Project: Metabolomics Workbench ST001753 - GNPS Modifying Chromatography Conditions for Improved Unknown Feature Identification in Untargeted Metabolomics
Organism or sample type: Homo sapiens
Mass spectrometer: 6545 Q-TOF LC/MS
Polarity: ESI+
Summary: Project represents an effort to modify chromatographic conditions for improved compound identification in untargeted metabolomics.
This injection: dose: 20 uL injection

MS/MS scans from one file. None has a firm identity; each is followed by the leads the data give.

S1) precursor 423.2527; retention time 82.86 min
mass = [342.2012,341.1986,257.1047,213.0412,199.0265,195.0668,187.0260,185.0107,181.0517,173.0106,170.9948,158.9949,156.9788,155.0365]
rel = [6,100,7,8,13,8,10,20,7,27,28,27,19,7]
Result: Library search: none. Tentative formulas, best first: C22H36ClN4O2+ (score 0.11, explains 90%).

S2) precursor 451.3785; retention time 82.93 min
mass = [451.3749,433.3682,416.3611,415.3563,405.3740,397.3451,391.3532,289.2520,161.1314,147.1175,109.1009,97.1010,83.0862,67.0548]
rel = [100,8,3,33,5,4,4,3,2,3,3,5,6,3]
assignment = ["C28H51O4+ precursor","C28H49O3+","","C28H47O2+","","C28H45O+","","C20H33O+","C12H17+","C11H15+","C8H13+","C7H13+","C6H11+","C5H7+"]
Result: Best ion formula, uncertain: C28H51O4+. Another ion of the same compound would help confirm this.

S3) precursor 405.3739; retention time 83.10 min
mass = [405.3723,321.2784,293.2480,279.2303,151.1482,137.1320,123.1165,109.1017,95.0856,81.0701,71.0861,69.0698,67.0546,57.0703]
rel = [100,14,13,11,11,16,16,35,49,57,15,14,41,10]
assignment = ["C27H49O2+ precursor","C21H37O2+","C19H33O2+","","C11H19+","C10H17+","C9H15+","C8H13+","C7H11+","C6H9+","C5H11+","C5H9+","C5H7+","C4H9+"]
Result: Ion C27H49O2+, likely [M+H]+ of C27H48O2; structure open.

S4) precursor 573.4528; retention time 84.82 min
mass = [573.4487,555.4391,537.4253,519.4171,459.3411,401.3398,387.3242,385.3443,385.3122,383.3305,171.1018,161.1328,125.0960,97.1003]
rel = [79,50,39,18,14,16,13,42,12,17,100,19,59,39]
assignment = ["C36H61O5+ precursor","C36H59O4+","","C36H55O2+","","C27H45O2+","C26H43O2+","","","C27H43O+","C9H15O3+","C12H17+","C8H13O+","C7H13+"]
Result: Best ion formula, uncertain: C36H61O5+.

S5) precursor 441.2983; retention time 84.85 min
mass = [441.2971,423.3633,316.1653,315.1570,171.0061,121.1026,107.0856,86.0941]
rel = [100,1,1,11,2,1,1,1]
assignment = ["C26H42NaO4+ precursor","","","C17H24NaO4+","","","C8H11+",""]
Result: [M+Na]+ of C26H42O4; a weak lead is Diisononyl phthalate, CC(C)CCCCCCOC(=O)c1ccccc1C(=O)OCCCCCCC(C)C or something close to it. Class: Benzene and substituted derivatives.
Candidates for C26H42O4 [M+Na]+, with the chance of each: Diisononyl phthalate, CC(C)CCCCCCOC(=O)c1ccccc1C(=O)OCCCCCCC(C)C, p=0.51 | Bis(3,5,5-trimethylhexyl) phthalate, CC(CCOC(=O)c1ccccc1C(=O)OCCC(C)CC(C)(C)C)CC(C)(C)C, p=0.12 | bis(2,4-dimethylheptyl) benzene-1,2-dicarboxylate, CCCC(C)CC(C)COC(=O)c1ccccc1C(=O)OCC(C)CC(C)CCC, p=0.08 | Dinonyl phthalate, CCCCCCCCCOC(=O)c1ccccc1C(=O)OCCCCCCCCC, p=0.05 | Di(2,6-dimethyl-4-heptyl) phthalate, CC(C)CC(CC(C)C)OC(=O)c1ccccc1C(=O)OC(CC(C)C)CC(C)C, p=0.04 | something else, p=0.20

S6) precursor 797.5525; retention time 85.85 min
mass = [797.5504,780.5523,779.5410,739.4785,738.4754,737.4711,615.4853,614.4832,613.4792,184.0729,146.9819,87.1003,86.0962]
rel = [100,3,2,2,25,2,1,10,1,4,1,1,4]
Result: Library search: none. Formula: undetermined. Losses from the precursor: C3H9N to 738.4754. Small ions: 86.0962 C5H12N+.

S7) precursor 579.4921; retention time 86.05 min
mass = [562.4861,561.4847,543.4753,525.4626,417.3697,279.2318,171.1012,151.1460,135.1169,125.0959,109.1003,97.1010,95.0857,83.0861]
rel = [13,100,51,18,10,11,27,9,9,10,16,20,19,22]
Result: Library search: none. Formula: undetermined. Small ions: 171.1012 C9H15O3+, 135.1169 C10H15+, 125.0959 C8H13O+, 97.1010 C7H13+, 95.0857 C7H11+.

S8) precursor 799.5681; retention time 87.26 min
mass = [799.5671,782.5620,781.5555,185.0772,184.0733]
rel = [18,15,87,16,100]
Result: The ion is C44H81NO9P+. What was isolated is the M+1 isotope of that ion.

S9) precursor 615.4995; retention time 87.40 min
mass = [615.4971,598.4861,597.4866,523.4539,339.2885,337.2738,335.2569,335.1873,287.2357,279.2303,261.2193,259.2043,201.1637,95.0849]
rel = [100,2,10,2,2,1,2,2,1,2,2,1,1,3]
assignment = ["C39H67O5+ precursor","","C39H65O4+","","C21H39O3+","C21H37O3+","C21H35O3+","","C20H31O+","","","C18H27O+","C15H21+","C7H11+"]
Result: Ion C39H67O5+, likely [M+H]+ of C39H66O5; structure open.

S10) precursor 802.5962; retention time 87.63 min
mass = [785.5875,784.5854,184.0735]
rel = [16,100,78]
assignment = ["","C44H83NO8P+","C5H15NO4P+"]
Result: Ion C44H85NO9P+, likely [M+H]+ of C44H84NO9P; structure open.

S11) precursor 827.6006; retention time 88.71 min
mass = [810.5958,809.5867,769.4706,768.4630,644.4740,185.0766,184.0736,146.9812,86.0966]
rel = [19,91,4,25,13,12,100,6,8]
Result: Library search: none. Formula: undetermined. Losses from the precursor: H2O to 809.5867. Small ions: 86.0966 C5H12N+.

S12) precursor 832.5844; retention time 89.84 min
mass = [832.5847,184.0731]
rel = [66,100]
assignment = ["C48H83NO8P+ precursor","C5H15NO4P+"]
Result: Ion C48H83NO8P+, likely [M+H]+ of C48H82NO8P; structure open.

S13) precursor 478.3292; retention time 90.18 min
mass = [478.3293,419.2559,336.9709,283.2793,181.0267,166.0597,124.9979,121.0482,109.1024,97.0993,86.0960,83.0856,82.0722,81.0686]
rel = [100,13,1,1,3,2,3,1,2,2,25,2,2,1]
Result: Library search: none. Formula: undetermined. Small ions: 86.0960 C5H12N+, 83.0856 C6H11+. Often a marker: 86.0960 (leucine or isoleucine immonium); isomers are possible.

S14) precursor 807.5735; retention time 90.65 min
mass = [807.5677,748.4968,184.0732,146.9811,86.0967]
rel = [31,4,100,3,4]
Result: Best ion formula, uncertain: C44H82NNaO8P+. What was isolated is the M+1 isotope of that ion.

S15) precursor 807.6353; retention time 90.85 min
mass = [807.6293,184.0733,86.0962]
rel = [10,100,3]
assignment = ["C47H88N2O6P+ precursor","C5H15NO4P+",""]
Result: Tentatively the lipid SM 42:5;O2 (C47H87N2O6P, [M+H]+).

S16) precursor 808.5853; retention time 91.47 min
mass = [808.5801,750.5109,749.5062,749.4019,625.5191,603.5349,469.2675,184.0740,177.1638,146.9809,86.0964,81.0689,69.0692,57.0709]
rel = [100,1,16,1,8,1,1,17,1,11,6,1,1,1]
assignment = ["C44H84NNaO8P+ precursor","","C41H75NaO8P+","","C41H69O4+","C39H71O4+","C23H43NaO6P+","","C13H21+","C2H5NaO4P+","C5H12N+","C6H9+","C5H9+",""]
Result: Best ion formula, uncertain: C44H84NNaO8P+.

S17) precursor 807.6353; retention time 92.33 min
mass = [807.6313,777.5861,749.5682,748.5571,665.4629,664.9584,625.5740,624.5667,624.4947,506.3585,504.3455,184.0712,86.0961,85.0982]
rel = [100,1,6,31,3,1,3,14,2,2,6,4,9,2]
assignment = ["C45H89N2NaO6P+ precursor","C43H83N2NaO6P+","","","C35H67N2NaO6P+","","","C40H75NNaO2+","","","C26H51NO6P+","","C5H12N+",""]
Result: The ion is C45H89N2NaO6P+.

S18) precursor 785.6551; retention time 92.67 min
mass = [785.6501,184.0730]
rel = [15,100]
assignment = ["C45H90N2O6P+ precursor","C5H15NO4P+"]
Result: Likely the lipid SM 40:2;O2 (C45H89N2O6P, [M+H]+).

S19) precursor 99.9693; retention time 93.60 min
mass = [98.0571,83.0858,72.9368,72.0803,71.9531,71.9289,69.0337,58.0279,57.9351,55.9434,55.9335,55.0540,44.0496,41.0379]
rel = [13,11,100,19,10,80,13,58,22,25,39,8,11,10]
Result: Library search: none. Formula: undetermined.

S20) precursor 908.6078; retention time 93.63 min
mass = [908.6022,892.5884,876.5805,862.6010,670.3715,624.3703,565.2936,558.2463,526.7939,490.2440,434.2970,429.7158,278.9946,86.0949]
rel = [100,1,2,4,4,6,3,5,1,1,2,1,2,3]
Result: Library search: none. Formula: undetermined. Losses from the precursor: CH4O to 876.5805, CH2O2 to 862.6010.

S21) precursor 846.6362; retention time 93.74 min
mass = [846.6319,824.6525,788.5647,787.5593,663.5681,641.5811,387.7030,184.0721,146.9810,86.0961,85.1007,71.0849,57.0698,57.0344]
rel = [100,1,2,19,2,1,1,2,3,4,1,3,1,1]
assignment = ["C48H90NNaO7P+ precursor","","","C45H81NaO7P+","","C41H78NaO3+","","C10H11NNaO+","C2H5NaO4P+","C5H12N+","C6H13+","C5H11+","C4H9+",""]
Result: Ion C48H90NNaO7P+, likely [M+Na]+ of C48H90NO7P; structure open. Class: Glycerophospholipids. A better scan would help confirm this.

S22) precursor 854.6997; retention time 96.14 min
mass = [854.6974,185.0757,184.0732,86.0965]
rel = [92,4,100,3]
assignment = ["C50H97NO7P+ precursor","","C5H15NO4P+",""]
Result: Ion C50H97NO7P+, likely [M+H]+ of C50H96NO7P; structure open.

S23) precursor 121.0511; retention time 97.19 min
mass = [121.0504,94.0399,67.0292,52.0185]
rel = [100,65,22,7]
assignment = ["C5H5N4+ precursor","C4H4N3+","C3H3N2+","C3H2N+"]
Result: [M+H]+ of C5H4N4, probably Purine, c1ncc2nc[nH]c2n1.
Candidates for C5H4N4 [M+H]+, with the chance of each: Purine, c1ncc2nc[nH]c2n1, p=0.86 | something else, p=0.14

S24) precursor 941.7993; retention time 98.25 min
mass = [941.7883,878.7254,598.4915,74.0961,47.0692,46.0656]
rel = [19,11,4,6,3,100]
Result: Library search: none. Formula: undetermined. Small ions: 74.0961 C4H12N+, 46.0656 C2H8N+.

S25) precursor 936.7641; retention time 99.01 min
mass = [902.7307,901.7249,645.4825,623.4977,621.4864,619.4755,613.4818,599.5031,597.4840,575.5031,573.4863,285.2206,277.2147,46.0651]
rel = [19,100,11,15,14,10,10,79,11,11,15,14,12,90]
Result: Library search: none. Formula: undetermined. Losses from the precursor: H2O + NH3 to 901.7249. Small ions: 46.0651 C2H8N+.

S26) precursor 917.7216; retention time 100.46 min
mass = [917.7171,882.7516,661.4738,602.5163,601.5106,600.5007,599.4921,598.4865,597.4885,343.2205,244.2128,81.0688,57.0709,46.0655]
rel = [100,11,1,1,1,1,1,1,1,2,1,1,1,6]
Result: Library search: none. Formula: undetermined. Small ions: 46.0655 C2H8N+.

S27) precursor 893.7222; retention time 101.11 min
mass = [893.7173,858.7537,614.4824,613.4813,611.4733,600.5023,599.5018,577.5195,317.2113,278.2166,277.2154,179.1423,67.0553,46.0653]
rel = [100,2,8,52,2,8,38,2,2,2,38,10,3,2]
assignment = ["C55H98NaO7+ precursor","","","","","","","","","","C18H29O2+","C12H19O+","",""]
Result: Best ion formula, uncertain: C55H98NaO7+.

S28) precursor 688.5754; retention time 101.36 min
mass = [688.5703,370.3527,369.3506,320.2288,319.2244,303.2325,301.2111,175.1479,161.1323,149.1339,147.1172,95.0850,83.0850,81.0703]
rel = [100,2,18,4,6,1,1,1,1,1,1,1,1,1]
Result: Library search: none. Formula: undetermined. Small ions: 161.1323 C12H17+, 147.1172 C11H15+, 95.0850 C7H11+, 81.0703 C6H9+.

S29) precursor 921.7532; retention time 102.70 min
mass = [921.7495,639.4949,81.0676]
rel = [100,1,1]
assignment = ["C57H102NaO7+ precursor","C39H68NaO5+",""]
Result: Best ion formula, uncertain: C57H102NaO7+.
